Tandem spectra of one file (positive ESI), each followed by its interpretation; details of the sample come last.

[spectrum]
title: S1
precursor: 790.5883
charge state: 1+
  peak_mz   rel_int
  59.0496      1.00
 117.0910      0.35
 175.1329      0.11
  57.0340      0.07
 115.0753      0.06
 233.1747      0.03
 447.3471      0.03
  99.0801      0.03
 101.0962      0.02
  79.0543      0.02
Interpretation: Likely CC(O)COC(C)COC(C)COC(C)COC(C)COC(C)COC(C)COC(C)COC(C)COC(C)COC(C)COC(C)COC(C)CO (C39H80O14, [M+NH4]+). Elutes at 6.1 min.
Chance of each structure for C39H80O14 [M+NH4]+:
  CC(O)COC(C)COC(C)COC(C)COC(C)COC(C)COC(C)COC(C)COC(C)COC(C)COC(C)COC(C)COC(C)CO, p=77%
  not listed, p=23%
Peaks:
  m/z 57.0340 C3H5O+
  m/z 59.0496 C3H7O+
  m/z 115.0753 C6H11O2+
  m/z 117.0910 C6H13O2+
  m/z 175.1329 C9H19O3+

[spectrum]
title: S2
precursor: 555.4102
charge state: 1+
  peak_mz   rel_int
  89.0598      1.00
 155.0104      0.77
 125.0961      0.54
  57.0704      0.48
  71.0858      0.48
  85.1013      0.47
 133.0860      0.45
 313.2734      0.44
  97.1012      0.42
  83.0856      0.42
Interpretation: Fragments with one fitting formula: 133.0860 C6H13O3+, 97.1012 C7H13+, 89.0598 C4H9O2+, 85.1013 C6H13+, 83.0856 C6H11+, 71.0858 C5H11+, 57.0704 C4H9+. No formula scored well. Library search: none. Elutes at 6.1 min.

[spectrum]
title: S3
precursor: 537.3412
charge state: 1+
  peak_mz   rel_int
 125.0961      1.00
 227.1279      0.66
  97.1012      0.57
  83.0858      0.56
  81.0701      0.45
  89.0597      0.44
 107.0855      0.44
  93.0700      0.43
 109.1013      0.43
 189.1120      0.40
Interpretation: Candidate ion formulas, none certain: C30H49O8+ (100% of fragment height). If C30H49O8+: main product ions: 227.1279 C12H19O4+, 189.1120 C9H17O4+, 109.1013 C8H13+, 107.0855 C8H11+, 97.1012 C7H13+, 93.0700 C7H9+, 83.0858 C6H11+, 81.0701 C6H9+. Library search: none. Elutes at 6.1 min.

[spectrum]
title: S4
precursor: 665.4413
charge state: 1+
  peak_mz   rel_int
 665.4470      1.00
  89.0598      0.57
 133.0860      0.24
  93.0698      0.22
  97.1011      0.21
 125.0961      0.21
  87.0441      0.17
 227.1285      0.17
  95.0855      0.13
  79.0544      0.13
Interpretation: Ion formula probably C32H66NaO12+. Another ion of the same compound would help confirm this. Elutes at 6.1 min.
Peaks:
  m/z 79.0544 C6H7+
  m/z 87.0441 C4H7O2+
  m/z 89.0598 C4H9O2+
  m/z 93.0698 C7H9+
  m/z 95.0855 C7H11+
  m/z 97.1011 C7H13+
  m/z 133.0860 C6H13O3+
  m/z 227.1285 C12H19O4+
  m/z 665.4470 C32H66NaO12+ precursor

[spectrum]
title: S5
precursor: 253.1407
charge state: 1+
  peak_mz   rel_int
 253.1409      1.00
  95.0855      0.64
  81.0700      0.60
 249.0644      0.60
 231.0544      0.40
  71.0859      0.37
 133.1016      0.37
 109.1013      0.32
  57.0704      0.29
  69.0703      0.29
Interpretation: Ion formula probably C12H22NaO4+. This scan alone may not settle the call. Elutes at 6.1 min.
Peaks:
  m/z 57.0704 C4H9+ (loss of C8H13NaO4)
  m/z 69.0703 C5H9+ (loss of C7H13NaO4)
  m/z 71.0859 C5H11+ (loss of C7H11NaO4)
  m/z 81.0700 C6H9+ (loss of C6H13NaO4)
  m/z 95.0855 C7H11+ (loss of C5H11NaO4)
  m/z 109.1013 C8H13+ (loss of C4H9NaO4)
  m/z 133.1016 C10H13+ (loss of C2H9NaO4)
  m/z 253.1409 C12H22NaO4+ precursor

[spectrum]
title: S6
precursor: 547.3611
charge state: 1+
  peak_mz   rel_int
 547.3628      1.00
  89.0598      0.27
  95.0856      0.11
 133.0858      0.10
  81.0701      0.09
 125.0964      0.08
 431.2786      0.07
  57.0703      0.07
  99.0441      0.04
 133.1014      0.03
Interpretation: C30H52NaO7+; most likely C30H52O7 as [M+Na]+. No structure assigned. This scan alone may not settle the call. Elutes at 6.1 min.
Peaks:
  m/z 57.0703 C4H9+
  m/z 81.0701 C6H9+
  m/z 95.0856 C7H11+
  m/z 99.0441 C5H7O2+
  m/z 133.1014 C10H13+
  m/z 431.2786 C24H40NaO5+ (loss of C6H12O2)
  m/z 547.3628 C30H52NaO7+ precursor

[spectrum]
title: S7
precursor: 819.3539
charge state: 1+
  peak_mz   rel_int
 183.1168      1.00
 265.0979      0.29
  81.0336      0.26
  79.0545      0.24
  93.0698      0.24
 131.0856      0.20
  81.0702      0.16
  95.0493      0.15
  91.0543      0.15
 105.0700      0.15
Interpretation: Fragments with one fitting formula: 131.0856 C10H11+, 105.0700 C8H9+, 95.0493 C6H7O+, 93.0698 C7H9+, 91.0543 C7H7+, 81.0702 C6H9+, 81.0336 C5H5O+, 79.0545 C6H7+. No formula scored well. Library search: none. Elutes at 6.1 min.

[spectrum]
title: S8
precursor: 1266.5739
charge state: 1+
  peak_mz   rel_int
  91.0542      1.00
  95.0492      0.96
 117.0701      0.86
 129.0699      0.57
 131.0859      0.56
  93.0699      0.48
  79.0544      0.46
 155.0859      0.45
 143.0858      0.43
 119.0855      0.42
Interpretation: Fragments with one fitting formula: 155.0859 C12H11+, 143.0858 C11H11+, 131.0859 C10H11+, 129.0699 C10H9+, 119.0855 C9H11+, 117.0701 C9H9+, 95.0492 C6H7O+, 93.0699 C7H9+, 91.0542 C7H7+, 79.0544 C6H7+. No formula scored well. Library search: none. Elutes at 6.2 min.

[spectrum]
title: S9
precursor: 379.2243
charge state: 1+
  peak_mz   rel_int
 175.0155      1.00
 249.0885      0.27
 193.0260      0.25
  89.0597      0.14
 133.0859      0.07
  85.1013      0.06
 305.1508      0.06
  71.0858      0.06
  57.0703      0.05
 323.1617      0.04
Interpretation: Candidate ion formulas, none certain: C18H36O6P+ (94% of fragment height); C23H32NaO3+ (91% of fragment height). Top candidate: [M+H]+ of C18H35O6P. If C18H36O6P+: fragments: 305.1508 C14H26O5P+, 249.0885 C10H18O5P+, 193.0260 C6H10O5P+, 175.0155 C6H8O4P+, 133.0859 C6H13O3+, 89.0597 C4H9O2+, 85.1013 C6H13+, 71.0858 C5H11+, 57.0703 C4H9+. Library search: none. Elutes at 6.1 min.

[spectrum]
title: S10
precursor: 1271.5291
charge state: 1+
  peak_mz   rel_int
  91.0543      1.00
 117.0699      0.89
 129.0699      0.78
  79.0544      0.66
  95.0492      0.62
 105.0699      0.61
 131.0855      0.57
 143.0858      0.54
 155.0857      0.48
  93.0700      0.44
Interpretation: Fragments with one fitting formula: 155.0857 C12H11+, 143.0858 C11H11+, 131.0855 C10H11+, 129.0699 C10H9+, 117.0699 C9H9+, 105.0699 C8H9+, 95.0492 C6H7O+, 93.0700 C7H9+, 91.0543 C7H7+, 79.0544 C6H7+. No formula scored well. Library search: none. Elutes at 6.1 min.

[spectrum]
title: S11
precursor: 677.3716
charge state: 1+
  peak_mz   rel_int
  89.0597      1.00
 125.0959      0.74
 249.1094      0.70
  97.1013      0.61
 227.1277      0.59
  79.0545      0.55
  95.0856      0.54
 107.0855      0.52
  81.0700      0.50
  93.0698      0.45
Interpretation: Fragments with one fitting formula: 107.0855 C8H11+, 97.1013 C7H13+, 95.0856 C7H11+, 93.0698 C7H9+, 89.0597 C4H9O2+, 81.0700 C6H9+, 79.0545 C6H7+. Candidate ion formulas, none certain: C31H58NaO14+ (100% of fragment height). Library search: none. Elutes at 6.2 min.

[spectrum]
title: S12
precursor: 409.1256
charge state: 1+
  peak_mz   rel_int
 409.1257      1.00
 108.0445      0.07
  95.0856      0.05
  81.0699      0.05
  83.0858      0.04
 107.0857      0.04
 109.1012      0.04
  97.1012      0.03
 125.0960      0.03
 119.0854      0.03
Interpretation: Ion formula probably C21H22NaO7+. Elutes at 6.2 min.
Peaks:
  m/z 81.0699 C6H9+
  m/z 83.0858 C6H11+
  m/z 95.0856 C7H11+
  m/z 97.1012 C7H13+
  m/z 107.0857 C8H11+
  m/z 109.1012 C8H13+
  m/z 119.0854 C9H11+
  m/z 409.1257 C21H22NaO7+ precursor

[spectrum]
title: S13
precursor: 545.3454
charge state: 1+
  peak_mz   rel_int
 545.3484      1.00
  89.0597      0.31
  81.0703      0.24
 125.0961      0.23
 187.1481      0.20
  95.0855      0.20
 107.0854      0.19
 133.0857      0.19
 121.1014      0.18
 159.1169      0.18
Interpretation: Candidate ion formulas, none certain: C32H49O7+ (96% of fragment height). If C32H49O7+: main product ions: 187.1481 C14H19+, 159.1169 C12H15+, 121.1014 C9H13+, 107.0854 C8H11+, 95.0855 C7H11+, 81.0703 C6H9+. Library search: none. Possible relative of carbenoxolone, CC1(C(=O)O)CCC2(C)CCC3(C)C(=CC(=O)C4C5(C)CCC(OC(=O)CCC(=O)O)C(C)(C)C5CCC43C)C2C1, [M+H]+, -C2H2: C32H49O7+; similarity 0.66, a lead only. Elutes at 6.2 min.

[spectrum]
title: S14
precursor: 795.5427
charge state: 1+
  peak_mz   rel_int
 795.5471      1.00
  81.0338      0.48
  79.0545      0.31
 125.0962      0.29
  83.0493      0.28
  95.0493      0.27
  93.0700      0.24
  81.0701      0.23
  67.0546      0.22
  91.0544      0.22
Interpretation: [M+Na]+ of C39H80O14; best candidate, uncertain: CC(O)COC(C)COC(C)COC(C)COC(C)COC(C)COC(C)COC(C)COC(C)COC(C)COC(C)COC(C)COC(C)CO. Another ion of the same compound would help confirm this. Elutes at 6.1 min.
Peaks:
  m/z 67.0546 C5H7+
  m/z 79.0545 C6H7+
  m/z 81.0338 C5H5O+
  m/z 81.0701 C6H9+
  m/z 83.0493 C5H7O+
  m/z 91.0544 C7H7+
  m/z 93.0700 C7H9+
  m/z 95.0493 C6H7O+
  m/z 795.5471 C39H80NaO14+ precursor

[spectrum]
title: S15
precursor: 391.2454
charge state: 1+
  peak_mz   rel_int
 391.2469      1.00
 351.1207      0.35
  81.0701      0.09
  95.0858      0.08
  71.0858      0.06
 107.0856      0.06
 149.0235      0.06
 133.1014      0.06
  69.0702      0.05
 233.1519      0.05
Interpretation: Fragments with one fitting formula: 133.1014 C10H13+, 107.0856 C8H11+, 95.0858 C7H11+, 81.0701 C6H9+, 71.0858 C5H11+, 69.0702 C5H9+. No formula scored well. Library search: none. Elutes at 6.2 min.

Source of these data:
MS platform: Q Exactive
Study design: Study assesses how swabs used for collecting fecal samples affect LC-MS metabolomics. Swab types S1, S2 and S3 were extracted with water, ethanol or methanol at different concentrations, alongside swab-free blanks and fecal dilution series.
Run type: blank
Method: C18 RP-UHPLC Q Exactive positive
Title: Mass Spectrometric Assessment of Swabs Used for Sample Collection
Tags: Swab, metabolomics, GNPS, feces
